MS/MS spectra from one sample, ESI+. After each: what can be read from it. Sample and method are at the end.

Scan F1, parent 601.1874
strong (>30%): 601.183 [C28H34NaO13+ (precursor)]
medium (5-30%): 347.109 [C16H20NaO7+] 365.118 [C16H22NaO8+]
weak (<5%): 61.961 83.048 [C5H7O+] 98.135 129.051 [C4H10NaO3+] 130.003 138.091 139.038 [C7H7O3+] 169.085 [C9H13O3+] 191.104 [C10H16NaO2+] 193.048 [C10H9O4+] 197.218 205.121 [C13H17O2+] 277.065 278.850 298.143 335.657 349.182 353.850 356.171 513.132 [C24H26NaO11+ (C4H8O2 lost)] 577.325 583.251
-> Tentatively O=C(OCCOCCO)c1ccccc1C(=O)OCCOCCOC(=O)c1ccccc1C(=O)OCCOCCO (C28H34O13, [M+Na]+). Likely class: Carboxylic acids and derivatives. Retention 380 s.
Candidates for C28H34O13 [M+Na]+, with the chance of each: O=C(OCCOCCO)c1ccccc1C(=O)OCCOCCOC(=O)c1ccccc1C(=O)OCCOCCO (66%) | other (34%)

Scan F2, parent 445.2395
strong (>30%): 445.236 [C20H38NaO9+ (precursor)]
weak (<5%): 81.069 [C6H9+] 93.070 [C7H9+] 95.085 [C7H11+] 107.085 [C8H11+] 109.100 [C8H13+] 121.101 [C9H13+] 135.080 [C9H11O+] 135.117 [C10H15+] 136.999 145.101 [C11H13+] 147.116 [C11H15+] 149.096 [C10H13O+] 155.010 159.116 [C12H15+] 175.111 [C12H15O+] 193.025 211.035 211.112 215.105 [C14H15O2+] 291.156 309.240 [C19H33O3+] 353.175 367.189 413.194 427.245
-> Best ion formula, uncertain: C20H38NaO9+. Another ion of the same compound would help confirm this. Retention 502 s.

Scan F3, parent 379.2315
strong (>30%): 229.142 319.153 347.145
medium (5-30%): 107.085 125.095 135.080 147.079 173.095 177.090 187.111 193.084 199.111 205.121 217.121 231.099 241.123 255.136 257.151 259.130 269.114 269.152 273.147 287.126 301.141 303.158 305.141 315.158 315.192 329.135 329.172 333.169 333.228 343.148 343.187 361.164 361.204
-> The ion is C18H35O8+. This scan alone may not settle the call. Retention 408 s.

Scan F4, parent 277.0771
strong (>30%): 165.069 [C13H9+] 277.076 [C19H14Cl+ (precursor)]
medium (5-30%): 199.030 [C13H8Cl+ (C6H6 lost)] 241.100 [C19H13+ (HCl lost)] 242.108 [C19H14+•]
weak (<5%): 217.121 231.136
-> Tentatively (2-Chlorophenyl)diphenylmethanol, OC(c1ccccc1)(c1ccccc1)c1ccccc1Cl (C19H15ClO, [M+H-H2O]+). Retention 405 s.
Candidates, with the chance of each: (2-Chlorophenyl)diphenylmethanol, OC(c1ccccc1)(c1ccccc1)c1ccccc1Cl as [M+H-H2O]+ (69%) | (4-chlorophenyl)-diphenylmethanol, OC(c1ccccc1)(c1ccccc1)c1ccc(Cl)cc1 as [M+H-H2O]+ (7%) | 9-(2-chlorophenyl)-9H-fluorene, Clc1ccccc1C1c2ccccc2-c2ccccc21 as [M+H]+ (7%) | other (17%)

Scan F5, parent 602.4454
strong (>30%): 59.049 [C3H7O+] 75.043 [C3H7O2+] 115.075 [C6H11O2+] 117.090 [C6H13O2+] 133.085 [C6H13O3+] 173.116 [C9H17O3+] 191.127 [C9H19O4+]
medium (5-30%): 57.034 [C3H5O+] 73.028 [C3H5O2+] 79.040 83.049 [C5H7O+] 85.064 [C5H9O+] 87.044 [C4H7O2+] 89.059 [C4H9O2+] 97.064 [C6H9O+] 99.080 [C6H11O+] 113.059 [C6H9O2+] 131.070 [C6H11O3+] 171.099 175.133 [C9H19O3+] 183.187 249.169 307.211 [C15H31O6+] 380.344 442.425 526.580
weak (<5%): 91.038 [C3H7O3+] 93.106 99.069 127.076 148.176 177.845 224.258 417.920 474.105
-> Best ion formula, uncertain: C29H64NO11+. Retention 392 s.

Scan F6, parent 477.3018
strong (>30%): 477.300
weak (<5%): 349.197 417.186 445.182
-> Best ion formula, uncertain: C22H46NaO9+. Another ion of the same compound would help confirm this. Retention 441 s.

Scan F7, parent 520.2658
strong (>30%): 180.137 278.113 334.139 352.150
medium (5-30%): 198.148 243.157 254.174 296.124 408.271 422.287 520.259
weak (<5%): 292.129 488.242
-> Mass differences fit H3PO4 to 422.287. Candidate ion formulas, none certain: C24H43NO9P+, score 0.61. The first would be C24H42NO9P as [M+H]+. Under C24H43NO9P+: fragments: 422.287 C24H40NO5+, 408.271 C23H38NO5+, 352.150 C14H27NO7P+, 334.139 C14H25NO6P+, 296.124 C11H23NO6P+, 292.129 C12H23NO5P+, 278.113 C11H21NO5P+, 254.174 C14H24NO3+, 243.157 C13H23O4+, 198.148 C11H20NO2+, 180.137 C11H18NO+. Retention 448 s.

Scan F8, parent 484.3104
strong (>30%): 229.142 [C12H21O4+]
medium (5-30%): 89.059 [C4H9O2+] 127.038 [C6H7O3+] 133.084 [C6H13O3+] 215.127 [C11H19O4+] 229.176 259.152 [C13H23O5+] 452.164 466.264
weak (<5%): 158.116 [C8H16NO2+]
-> Ion C22H46NO10+, likely [M+NH4]+ of C22H42O10; structure open. Retention 420 s.
Candidates for C22H42O10 [M+NH4]+, with the chance of each: bis[2-[2-(2-hydroxyethoxy)ethoxy]ethyl] decanedioate, O=C(CCCCCCCCC(=O)OCCOCCOCCO)OCCOCCOCCO (20%) | O=C(O)CCCCCCCCC(=O)OCCOCCOCCOCCOCCOCCO (in silico) (14%) | other (66%)

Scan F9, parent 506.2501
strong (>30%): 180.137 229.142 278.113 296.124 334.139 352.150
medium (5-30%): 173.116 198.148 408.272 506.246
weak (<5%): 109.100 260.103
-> Mass differences fit H3PO4 to 408.272. Candidate ion formulas, none certain: C23H41NO9P+, score 0.79; C28H37NNaO6+, score 0.13. The first would be C23H40NO9P as [M+H]+. Under C23H41NO9P+: main product ions: 408.272 C23H38NO5+, 352.150 C14H27NO7P+, 334.139 C14H25NO6P+, 296.124 C11H23NO6P+, 278.113 C11H21NO5P+, 260.103 C11H19NO4P+, 229.142 C12H21O4+, 198.148 C11H20NO2+, 180.137 C11H18NO+, 173.116 C9H17O3+, 109.100 C8H13+. Retention 410 s.

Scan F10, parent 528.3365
strong (>30%): 229.142 [C12H21O4+]
medium (5-30%): 56.954 89.059 [C4H9O2+] 132.000 259.155 281.777 387.895 514.155
weak (<5%): 58.007 76.014 88.072 145.138 171.137 [C10H19O2+] 283.790 283.821 311.304 454.209
-> Ion C24H50NO11+, likely [M+NH4]+ of C24H46O11; structure open. This scan alone may not settle the call. Retention 423 s.

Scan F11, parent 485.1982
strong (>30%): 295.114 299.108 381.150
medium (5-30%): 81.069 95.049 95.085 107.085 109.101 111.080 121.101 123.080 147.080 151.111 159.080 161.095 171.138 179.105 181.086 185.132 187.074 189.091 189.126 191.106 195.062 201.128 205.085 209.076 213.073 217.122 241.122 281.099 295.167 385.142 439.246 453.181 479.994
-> Fragments with one fitting formula: 123.080 C8H11O+, 121.101 C9H13+, 111.080 C7H11O+, 109.101 C8H13+, 107.085 C8H11+, 95.085 C7H11+, 95.049 C6H7O+, 81.069 C6H9+. Retention 450 s.

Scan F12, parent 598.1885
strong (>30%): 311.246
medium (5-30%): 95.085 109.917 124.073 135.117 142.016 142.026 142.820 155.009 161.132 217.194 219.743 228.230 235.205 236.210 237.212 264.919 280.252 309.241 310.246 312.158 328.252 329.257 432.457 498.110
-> Fragments with one fitting formula: 161.132 C12H17+, 95.085 C7H11+. Retention 485 s.

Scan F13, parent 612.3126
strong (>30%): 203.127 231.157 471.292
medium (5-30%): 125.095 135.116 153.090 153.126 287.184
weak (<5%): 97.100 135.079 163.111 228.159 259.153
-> Mass differences fit C2H8NO4P to 471.292. Candidate ion formulas, none certain: C27H51NO12P+, score 0.78; C32H47NNaO9+, score 0.17. Under C27H51NO12P+: fragments: 471.292 C25H43O8+, 287.184 C15H27O5+, 231.157 C12H23O4+, 228.159 C12H22NO3+, 203.127 C10H19O4+, 163.111 C11H15O+, 153.126 C10H17O+, 153.090 C9H13O2+, 135.116 C10H15+, 135.079 C9H11O+, 125.095 C8H13O+, 97.100 C7H13+. Retention 477 s.

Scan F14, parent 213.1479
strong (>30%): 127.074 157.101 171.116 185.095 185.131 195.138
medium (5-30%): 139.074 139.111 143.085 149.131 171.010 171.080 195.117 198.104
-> Ion C12H21O3+, likely [M+H]+ of C12H20O3; structure open. Retention 459 s.

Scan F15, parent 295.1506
strong (>30%): 295.148 [C14H24NaO5+ (precursor)]
medium (5-30%): 107.085 [C8H11+] 149.095 [C10H13O+] 179.105 [C11H15O2+] 193.121 [C12H17O2+] 221.115 [C13H17O3+ (CH7NaO2 lost)] 235.127 239.126 [C13H19O4+ (CH5NaO lost)] 277.178 277.214
weak (<5%): 57.070 [C4H9+] 95.084 [C7H11+] 97.063 [C6H9O+] 121.100 [C9H13+] 125.095 [C8H13O+] 131.084 [C10H11+] 133.100 [C10H13+] 137.058 [C8H9O2+] 150.102 [C10H14O+•] 151.110 [C10H15O+] 161.094 [C11H13O+] 175.112 [C12H15O+] 203.106 [C13H15O2+ (CH9NaO3 lost)] 217.121 [C14H17O2+ (H7NaO3 lost)] 221.132 235.110 235.147 235.168 245.151 249.125 253.119 253.157 263.162 267.137 267.172 277.119
-> Best ion formula, uncertain: C14H24NaO5+. The call may need more than this one scan. Retention 479 s.
Candidates for C14H24O5 [M+Na]+, with the chance of each: CC(=O)OC1CC(C(C)(C)O)C(OC(C)=O)CC1C (17%) | CC(=O)OCC(C)C1OCC(OC(C)=O)C(C)C1C (3%) | CCC1(C(C)C)OC(OC(C)=O)C(OC(C)=O)C1C (3%) | other (77%)

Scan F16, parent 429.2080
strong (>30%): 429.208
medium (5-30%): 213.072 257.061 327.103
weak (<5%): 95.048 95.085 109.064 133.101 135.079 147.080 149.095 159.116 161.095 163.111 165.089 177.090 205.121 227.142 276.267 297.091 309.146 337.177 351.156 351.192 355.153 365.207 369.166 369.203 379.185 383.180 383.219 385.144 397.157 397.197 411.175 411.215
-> Fragments with one fitting formula: 163.111 C11H15O+, 149.095 C10H13O+, 135.079 C9H11O+, 133.101 C10H13+, 109.064 C7H9O+, 95.085 C7H11+, 95.048 C6H7O+. Candidate ion formulas, none certain: C25H33O4S+, score 0.24. Retention 477 s.

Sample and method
Source given for the study: environmental samples
Acquired on: LTQ Orbitrap Elite
Sample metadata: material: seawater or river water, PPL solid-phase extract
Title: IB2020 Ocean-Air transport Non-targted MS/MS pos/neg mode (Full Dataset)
